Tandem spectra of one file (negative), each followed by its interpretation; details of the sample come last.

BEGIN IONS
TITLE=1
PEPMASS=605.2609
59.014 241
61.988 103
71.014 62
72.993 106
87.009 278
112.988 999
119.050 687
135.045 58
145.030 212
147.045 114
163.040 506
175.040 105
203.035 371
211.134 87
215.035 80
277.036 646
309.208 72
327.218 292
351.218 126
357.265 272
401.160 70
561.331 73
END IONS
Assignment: Ion formula probably C31H41O12-. Collision energy 27.5.
Peak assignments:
59.014: C2H3O2-
71.014: C3H3O2-
72.993: C2HO3-
87.009: C3H3O3-
112.988: C4HO4-
119.050: C8H7O-
135.045: C8H7O2-
145.030: C9H5O2-
147.045: C9H7O2-
163.040: C9H7O3-
175.040: C10H7O3-
203.035: C11H7O4-
211.134: C12H19O3-
215.035: C12H7O4-
277.036: C13H9O7-
309.208: C18H29O4-
327.218: C18H31O5-
351.218: C20H31O5-

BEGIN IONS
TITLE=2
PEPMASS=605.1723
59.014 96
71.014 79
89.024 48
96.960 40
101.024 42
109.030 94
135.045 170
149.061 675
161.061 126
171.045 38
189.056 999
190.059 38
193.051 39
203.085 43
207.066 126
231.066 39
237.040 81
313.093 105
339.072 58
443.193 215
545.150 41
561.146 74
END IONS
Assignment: Ion formula probably C25H33O17-. Collision energy 27.5.
Peak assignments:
59.014: C2H3O2-
71.014: C3H3O2-
89.024: C3H5O3-
101.024: C4H5O3-
109.030: C6H5O2-
135.045: C8H7O2-
149.061: C9H9O2-
161.061: C10H9O2-
189.056: C11H9O3-
207.066: C11H11O4-
313.093: C14H17O8-
443.193: C21H31O10- (loss of C4H2O7)

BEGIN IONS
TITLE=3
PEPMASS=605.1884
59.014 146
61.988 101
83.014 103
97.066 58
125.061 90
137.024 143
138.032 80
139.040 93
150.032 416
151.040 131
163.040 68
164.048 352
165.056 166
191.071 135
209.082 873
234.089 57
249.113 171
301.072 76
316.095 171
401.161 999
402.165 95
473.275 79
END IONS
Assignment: Low-mass fragments fit 151.040 C8H7O3-, 139.040 C7H7O3-, 137.024 C7H5O3-, 125.061 C7H9O2-, 97.066 C6H9O-, 83.014 C4H3O2-, 59.014 C2H3O2-. No confident formula. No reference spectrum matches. Collision energy 27.5.

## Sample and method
Species named by the depositors: Pterocarpus macrocarpus
Mass spectrometer: Q Exactive
Study: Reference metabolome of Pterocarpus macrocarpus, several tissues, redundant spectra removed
